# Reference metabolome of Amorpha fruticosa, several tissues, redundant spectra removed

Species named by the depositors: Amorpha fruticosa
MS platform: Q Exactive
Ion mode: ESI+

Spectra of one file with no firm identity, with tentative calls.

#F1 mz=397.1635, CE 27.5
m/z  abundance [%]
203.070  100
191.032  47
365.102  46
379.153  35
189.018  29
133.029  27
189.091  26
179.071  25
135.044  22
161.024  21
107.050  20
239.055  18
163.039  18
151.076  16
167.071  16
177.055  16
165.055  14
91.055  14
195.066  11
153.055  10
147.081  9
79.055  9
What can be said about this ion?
Mass differences fit H2O to 379.153. Small ions: 167.071 C9H11O3+, 153.055 C8H9O3+, 151.076 C9H11O2+, 107.050 C7H7O+. No confident formula. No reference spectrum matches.

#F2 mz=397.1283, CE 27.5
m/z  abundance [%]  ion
397.128  100  C22H21O7+ precursor
203.070  54  C12H11O3+
177.055  51  C10H9O3+
178.062  29  C10H10O3+•
165.055  26  C9H9O3+
133.028  25  C8H5O2+
281.084  21
379.117  16  C22H19O6+
229.085  16  C14H13O3+
163.039  13  C9H7O3+
153.055  12  C8H9O3+
193.051  12  C10H9O4+
81.071  10  C6H9+
353.139  9  C21H21O5+
79.055  9  C6H7+
91.055  9  C7H7+
299.094  8
135.044  7  C8H7O2+
271.060  7  C15H11O5+
107.050  7  C7H7O+
149.060  7  C9H9O2+
161.024  7  C9H5O3+
Which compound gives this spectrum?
Ion C22H21O7+, likely [M+H]+ of C22H20O7; structure open. (p = 0.79)

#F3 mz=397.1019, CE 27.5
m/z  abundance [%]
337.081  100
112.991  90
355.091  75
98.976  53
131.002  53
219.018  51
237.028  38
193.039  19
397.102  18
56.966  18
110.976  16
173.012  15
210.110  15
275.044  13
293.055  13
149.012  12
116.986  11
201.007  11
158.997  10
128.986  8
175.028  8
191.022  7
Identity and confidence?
Reads as calcium adduct ion (CaC13H25O11+). (p = 0.87)

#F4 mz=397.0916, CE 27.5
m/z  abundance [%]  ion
283.060  100  C16H11O5+
323.091  34  C19H15O5+
397.092  33  C21H17O8+ precursor
349.071  25  C20H13O6+
379.081  24  C21H15O7+
165.018  21  C8H5O4+
121.029  13  C7H5O2+
361.071  12  C21H13O6+
351.086  9  C20H15O6+
309.076  9  C18H13O5+
271.060  8  C15H11O5+
333.076  7  C20H13O5+
367.081  7  C20H15O7+
295.060  7  C17H11O5+
321.076  6  C19H13O5+
295.097  6  C18H15O4+
305.081  5  C19H13O4+
307.060  5  C18H11O5+
308.068  5
297.076  5  C17H13O5+
119.050  5  C8H7O+
183.029  5  C8H7O5+
Which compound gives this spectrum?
Ion C21H17O8+, likely [M+H]+ of C21H16O8; structure open. (p = 0.77)

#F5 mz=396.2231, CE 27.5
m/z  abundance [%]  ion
396.223  100  C17H34NO9+ precursor
85.029  49  C4H5O2+
144.102  29  C7H14NO2+
126.092  21  C7H12NO+
158.118  16  C8H16NO2+
69.034  15  C4H5O+
98.097  12  C6H12N+
81.034  10  C5H5O+
84.082  10  C5H10N+
102.092  10  C5H12NO+
364.197  9  C16H30NO8+
97.029  8  C5H5O2+
99.045  8  C5H7O2+
85.066  8  C5H9O+
127.039  8  C6H7O3+
116.107  8  C6H14NO+
109.029  6  C6H5O2+
320.172  6  C14H26NO7+
131.070  6  C6H11O3+
288.144  5
71.050  5  C4H7O+
87.045  5  C4H7O2+
Annotation?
Tentative composition C17H34NO9+. (p = 0.51)

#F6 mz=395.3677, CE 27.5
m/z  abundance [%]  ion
395.368  100  C29H47+ precursor
145.101  50  C11H13+
81.071  46  C6H9+
95.086  42  C7H11+
159.117  41  C12H15+
133.101  30  C10H13+
147.117  28  C11H15+
213.091  25
105.070  25  C8H9+
109.102  21  C8H13+
131.086  21  C10H11+
67.055  20  C5H7+
69.071  20  C5H9+
93.071  19  C7H9+
91.055  19  C7H7+
173.133  18  C13H17+
71.086  18  C5H11+
107.086  17  C8H11+
57.071  17  C4H9+
119.086  16  C9H11+
79.055  14  C6H7+
121.102  13  C9H13+
Best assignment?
Ion C29H47+, likely [M+H-2H2O]+ of C29H50O2; structure open. (p = 0.84)

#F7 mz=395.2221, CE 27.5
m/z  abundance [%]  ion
105.070  100  C8H9+
213.091  30  C14H13O2+
192.078  21  C11H12O3+•
395.223  16  C25H31O4+ precursor
91.055  15  C7H7+
133.065  14  C9H9O+
203.070  13  C12H11O3+
191.070  12  C11H11O3+
179.070  11  C10H11O3+
137.133  9  C10H17+
363.086  9
127.039  8  C6H7O3+
195.081  8  C14H11O+
151.075  8  C9H11O2+
263.164  7  C16H23O3+
95.086  7  C7H11+
167.070  7  C9H11O3+
81.071  7  C6H9+
153.055  6  C8H9O3+
139.076  6  C8H11O2+
79.055  6  C6H7+
241.086  6  C15H13O3+
What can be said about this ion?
Ion C25H31O4+, likely [M+H]+ of C25H30O4; structure open. (p = 0.81)

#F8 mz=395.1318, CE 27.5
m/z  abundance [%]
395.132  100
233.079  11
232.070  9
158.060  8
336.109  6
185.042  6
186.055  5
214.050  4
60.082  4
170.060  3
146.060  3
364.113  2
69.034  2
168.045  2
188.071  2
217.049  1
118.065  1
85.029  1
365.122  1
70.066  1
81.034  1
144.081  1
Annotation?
[M+Na]+ of C17H24O9; a weak lead is Syringin, COc1cc(C=CCO)cc(OC)c1OC1OC(CO)C(O)C(O)C1O or something close to it.

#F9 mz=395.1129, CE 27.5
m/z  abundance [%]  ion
311.091  100  C18H15O5+
367.154  63
395.111  43  C22H19O7+ precursor
321.076  24  C19H13O5+
335.092  23  C20H15O5+
339.086  22  C19H15O6+
191.070  21  C11H11O3+
279.065  18  C17H11O4+
293.081  12  C18H13O4+
257.081  11  C15H13O4+
203.070  11  C12H11O3+
264.042  10
147.044  9  C9H7O2+
267.065  8  C16H11O4+
363.086  8
307.096  8  C19H15O4+
252.078  8
295.060  7  C17H11O5+
283.095  7
307.060  7  C18H11O5+
308.068  7
229.086  7  C14H13O3+
Annotation?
Tentative composition C22H19O7+. (p = 0.83)

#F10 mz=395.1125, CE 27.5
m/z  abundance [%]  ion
395.112  100  C22H19O7+ precursor
213.091  19  C14H13O2+
349.107  19  C21H17O5+
91.055  19  C7H7+
365.102  18  C21H17O6+
345.076  17  C21H13O5+
203.071  16  C12H11O3+
377.101  15  C22H17O6+
363.086  12
335.091  12  C20H15O5+
192.078  11  C11H12O3+•
191.070  10  C11H11O3+
255.092  9
92.058  8
254.089  8
187.040  7  C11H7O3+
263.071  7  C17H11O3+
367.114  7
291.065  7  C18H11O4+
179.070  7  C10H11O3+
177.056  6  C10H9O3+
219.065  6  C12H11O4+
What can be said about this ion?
Ion C22H19O7+, likely [M+H]+ of C22H18O7; structure open. (p = 0.79).
Ranked candidates: Millettosin, CC1(C)C=Cc2c(ccc3c2OC2COc4cc5c(cc4C2(O)C3=O)OCO5)O1 as [M+H]+: 20% | C=C(CO)C1Cc2c(ccc3c2OC2COc4cc(O)c(OC)cc4C2(O)C3=O)O1 as [M+H-H2O]+: 4% | C=C(CO)C1Cc2c(ccc3c(=O)c4c(oc23)COc2cc(O)c(OC)cc2-4)O1 as [M+H]+: 4% | none of these: 72%

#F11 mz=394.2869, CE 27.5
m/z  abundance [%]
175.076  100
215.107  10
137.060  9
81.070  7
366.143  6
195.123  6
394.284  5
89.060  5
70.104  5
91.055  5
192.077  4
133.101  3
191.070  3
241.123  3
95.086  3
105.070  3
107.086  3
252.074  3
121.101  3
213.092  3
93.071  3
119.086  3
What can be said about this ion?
Small ions: 137.060 C8H9O2+, 81.070 C6H9+. No confident formula. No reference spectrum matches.

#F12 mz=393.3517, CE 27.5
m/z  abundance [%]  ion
365.139  100
83.086  85  C6H11+
393.352  63  C29H45+ precursor
81.071  62  C6H9+
91.055  44  C7H7+
55.055  44  C4H7+
69.071  42  C5H9+
107.086  31  C8H11+
191.070  25
105.071  25  C8H9+
361.107  25
95.086  24  C7H11+
157.101  24  C12H13+
57.071  22  C4H9+
93.070  22  C7H9+
109.102  21  C8H13+
145.102  20  C11H13+
67.055  20  C5H7+
253.086  20
79.055  18  C6H7+
133.101  18  C10H13+
147.117  17  C11H15+
Which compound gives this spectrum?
Tentative composition C29H45+. (p = 0.83).
Ranked candidates: 7alpha-Hydroxystigmasterol, CCC(C=CC(C)C1CCC2C3C(O)C=C4CC(O)CCC4(C)C3CCC12C)C(C)C as [M+H-2H2O]+: 8% | CCC(C=CC(C)C1CCC2C3C=CC4=CC=CCC4(C)C3CCC12C)C(C)C as [M+H]+: 5% | CCC(C=CC(C)C1CCC2C3CC=C4CC(O)CC(O)C4(C)C3CCC12C)C(C)C as [M+H-2H2O]+: 5% | none of these: 82%

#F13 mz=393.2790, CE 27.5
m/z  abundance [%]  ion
365.139  100
91.055  57  C7H7+
119.086  50  C9H11+
105.070  49  C8H9+
93.070  46  C7H9+
81.071  45  C6H9+
145.101  35  C11H13+
107.086  33  C8H11+
253.086  30
95.050  28  C6H7O+
133.101  28  C10H13+
95.086  26  C7H11+
157.101  26  C12H13+
159.117  23  C12H15+
79.055  23  C6H7+
131.086  23  C10H11+
121.102  21  C9H13+
191.070  20
251.071  19
143.085  17  C11H11+
135.117  15  C10H15+
67.055  14  C5H7+
Identity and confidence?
Ion C27H37O2+, likely [M+H]+ of C27H36O2; structure open. (p = 0.71).
Ranked candidates for C27H36O2 [M+H]+: 3-hydroxy-10'-apo-alpha-carotenal, CC(C=CC=O)=CC=CC=C(C)C=CC=C(C)C=CC1C(C)=CC(O)CC1(C)C: 37% | none of these: 63%

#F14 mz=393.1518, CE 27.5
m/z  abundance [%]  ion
216.088  100  C10H10N5O+
240.088  55  C12H10N5O+
300.109  52  C14H14N5O3+
393.152  22  C16H21N6O6+ precursor
225.065  10  C11H7N5O+•
230.104  9  C11H12N5O+
204.088  7
246.099  6  C11H12N5O2+
218.104  5  C10H12N5O+
361.127  5  C15H17N6O5+
272.115  4  C13H14N5O2+
375.142  4
217.094  4
268.084  3
333.132  3
226.072  3
258.099  3
241.096  2
203.081  2
343.115  2
Best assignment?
[M+H]+ of C16H20N6O6; best candidate, uncertain: COC(=O)NC(C(=O)OC)C(O)Cc1c(C)nc2n(C)c3nc[nH]c3c(=O)n12. (p = 0.66).
Ranked candidates for C16H20N6O6 [M+H]+: COC(=O)NC(C(=O)OC)C(O)Cc1c(C)nc2n(C)c3nc[nH]c3c(=O)n12: 66% | COC(=O)NC(CC(O)c1c(C)nc2n(C)c3nc[nH]c3c(=O)n12)C(=O)OC (in silico): 3% | none of these: 31%

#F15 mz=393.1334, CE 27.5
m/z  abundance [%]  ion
365.139  100  C22H21O5+
393.133  29  C23H21O6+ precursor
191.070  20  C11H11O3+
335.092  17  C20H15O5+
333.112  9  C21H17O4+
147.044  7  C9H7O2+
347.091  6  C21H15O5+
349.107  6  C21H17O5+
253.086  5  C16H13O3+
321.111  4
361.108  4  C22H17O5+
362.115  4
350.115  4
303.066  4
318.089  4
347.129  4
91.055  3
173.060  3
293.081  3
319.096  3
307.097  2
175.040  2
Which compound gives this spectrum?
Ion C23H21O6+, likely [M+H-H2O]+ of C23H22O7; structure open. (p = 0.97).
Ranked candidates for C23H22O7 [M+H-H2O]+: Sarcolobine, COc1cc2c(cc1OC)C1(O)C(=O)c3ccc4c(c3OC1CO2)C1C(O4)C1(C)C: 15% | [IIN-based: Match], C=C(C)C1Cc2c(ccc3c2OC2COc4cc(OC)c(OC)cc4C2(O)C3=O)O1: 11% | none of these: 74%

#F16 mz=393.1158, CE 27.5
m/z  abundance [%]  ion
393.116  100  C17H22NaO9+ precursor
349.126  35  C16H22NaO7+
307.116  4  C14H20NaO6+
365.139  3
361.139  2
329.114  2
105.071  2  C8H9+
255.113  2
243.089  2
69.034  1
81.034  1
136.076  1
85.029  1
227.118  1
271.043  1
350.128  1
378.155  1
108.081  1
145.123  1
191.072  1
79.055  1
81.071  1
Identity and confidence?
Ion C17H22NaO9+, likely [M+Na]+ of C17H22O9; structure open. (p = 0.89).
Ranked candidates for C17H22O9 [M+Na]+: O=C(O)CC(=O)OCC1OC(OCCc2ccccc2)C(O)C(O)C1O (in silico): 21% | none of these: 79%

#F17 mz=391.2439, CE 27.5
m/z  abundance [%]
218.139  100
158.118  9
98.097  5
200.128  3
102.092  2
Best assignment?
Tentative formulas, best first: C18H35N2O7+ (score 0.75, explains 75%). If C18H35N2O7+: fragments: 218.139 C10H20NO4+, 158.118 C8H16NO2+, 98.097 C6H12N+. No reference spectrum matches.

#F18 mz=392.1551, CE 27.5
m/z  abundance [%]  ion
144.102  100  C7H14NO2+
126.092  37  C7H12NO+
84.045  23  C4H6NO+
124.076  8  C7H10NO+
186.113  8  C9H16NO3+
81.071  7  C6H9+
85.029  7  C4H5O2+
69.034  4  C4H5O+
81.034  4  C5H5O+
98.061  4  C5H8NO+
168.102  4
109.029  3
127.039  3
55.019  3
70.066  3
97.029  3
126.056  3
55.055  3
83.086  3
109.065  3
95.050  2
210.113  2
Identity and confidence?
Ion C16H26NO10+, likely [M+H]+ of C16H25NO10; structure open. (p = 0.84)

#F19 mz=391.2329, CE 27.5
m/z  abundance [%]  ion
130.065  100
105.034  95  C7H5O+
246.149  47
149.024  46  C8H5O3+
132.044  30
193.159  29  C13H21O+
243.077  28
95.086  27  C7H11+
165.079  24
119.086  22  C9H11+
175.148  21  C13H19+
107.086  21  C8H11+
67.055  20  C5H7+
135.117  20  C10H15+
105.070  20  C8H9+
211.169  18  C13H23O2+
69.034  18  C4H5O+
85.029  18  C4H5O2+
69.071  18  C5H9+
260.103  18
85.066  17  C5H9O+
158.060  17
Identity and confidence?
Tentative composition C19H35O8+. (p = 0.57).
Ranked candidates for C19H34O8 [M+H]+: 7-Megastigmene-3,6,9-triol 9-glucoside, CC(C=CC1(O)C(C)CC(O)CC1(C)C)OC1OC(CO)C(O)C(O)C1O: 14% | Rehmaionoside B, CC(O)C=CC1(O)C(C)(C)CCCC1(C)OC1OC(CO)C(O)C(O)C1O: 9% | CC(O)C=CC1C(C)C(OC2OC(CO)C(O)C(O)C2O)C(O)CC1(C)C: 5% | none of these: 72%

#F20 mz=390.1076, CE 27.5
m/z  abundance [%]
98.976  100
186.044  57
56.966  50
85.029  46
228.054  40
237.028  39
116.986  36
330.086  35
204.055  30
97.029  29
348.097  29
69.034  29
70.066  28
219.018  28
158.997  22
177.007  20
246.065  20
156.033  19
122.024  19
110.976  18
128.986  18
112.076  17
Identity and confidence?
Mass differences fit C2H2O to 348.097, C2H4O2 to 330.086, C6H10O5 to 228.054. Small ions: 112.076 C6H10NO+, 97.029 C5H5O2+. No confident formula. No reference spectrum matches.

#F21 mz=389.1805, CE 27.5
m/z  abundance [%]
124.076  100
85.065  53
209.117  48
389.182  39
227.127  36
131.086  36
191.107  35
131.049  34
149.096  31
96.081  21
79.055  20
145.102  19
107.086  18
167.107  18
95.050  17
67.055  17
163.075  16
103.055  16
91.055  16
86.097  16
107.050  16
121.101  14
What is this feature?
Mass differences fit C6H10O5 to 227.127, C6H12O6 to 209.117. Small ions: 149.096 C10H13O+, 145.102 C11H13+, 131.086 C10H11+, 124.076 C7H10NO+, 121.101 C9H13+, 107.086 C8H11+, 107.050 C7H7O+, 103.055 C8H7+. No confident formula. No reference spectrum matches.

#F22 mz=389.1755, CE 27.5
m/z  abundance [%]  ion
251.071  100  C16H11O3+
389.175  20  C25H25O4+ precursor
223.075  11  C15H11O2+
197.060  10  C13H9O2+
91.055  10  C7H7+
167.086  8  C13H11+
371.164  7  C25H23O3+
253.085  7  C16H13O3+
109.102  6  C8H13+
195.080  5  C14H11O+
81.071  5  C6H9+
152.062  5
235.075  5  C16H11O2+
107.086  4  C8H11+
165.070  4  C13H9+
67.055  4
105.071  4
119.086  4
141.070  3
105.034  3
177.070  3
95.086  3
Identity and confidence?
Tentative composition C25H25O4+. (p = 0.59)
